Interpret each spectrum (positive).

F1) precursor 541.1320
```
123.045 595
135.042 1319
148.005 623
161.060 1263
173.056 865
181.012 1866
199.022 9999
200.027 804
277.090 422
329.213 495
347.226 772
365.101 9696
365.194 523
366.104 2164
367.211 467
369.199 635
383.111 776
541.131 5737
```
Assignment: Neutral losses: C6H8O6 to 365.101. By mass alone: 173.056 C6H9N2O4+, 123.045 C7H7O2+. Eluted at 4.0 min.

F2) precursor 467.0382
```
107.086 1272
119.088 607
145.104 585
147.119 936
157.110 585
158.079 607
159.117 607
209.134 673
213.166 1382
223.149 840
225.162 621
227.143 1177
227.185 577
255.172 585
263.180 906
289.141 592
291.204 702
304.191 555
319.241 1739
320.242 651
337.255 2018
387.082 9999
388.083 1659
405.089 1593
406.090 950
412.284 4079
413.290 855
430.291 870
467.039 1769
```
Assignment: Neutral losses: SO3 to 387.082. By mass alone: 159.117 C12H15+, 107.086 C8H11+. Eluted at 4.2 min.

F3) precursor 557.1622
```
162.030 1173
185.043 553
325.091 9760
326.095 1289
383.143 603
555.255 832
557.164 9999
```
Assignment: Tentatively COc1cc(OC2OCC3C(c4ccc5c(c4)OCO5)OCC23)ccc1OC1OC(CO)C(O)C(O)C1O or a related isomer (C26H30O12, [M+Na]+). Estimated probability 0.69. Eluted at 4.3 min.
Ranked candidates for C26H30O12 [M+Na]+: 0.69 COc1cc(OC2OCC3C(c4ccc5c(c4)OCO5)OCC23)ccc1OC1OC(CO)C(O)C(O)C1O | 0.31 none of these
Peaks: 557.164 C26H30NaO12+ (precursor) | 325.091 C13H18NaO8+ | 185.043 C6H10NaO5+ | 162.030 C7H7NaO3+•

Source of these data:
Organism: Homo sapiens
Mass spectrometer: maXis
Preparation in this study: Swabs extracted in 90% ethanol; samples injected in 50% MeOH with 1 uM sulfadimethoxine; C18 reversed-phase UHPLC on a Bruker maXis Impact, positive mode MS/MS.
Treatment: after probiotic supplement
Material: urine
Clinical group: pregnant
Method: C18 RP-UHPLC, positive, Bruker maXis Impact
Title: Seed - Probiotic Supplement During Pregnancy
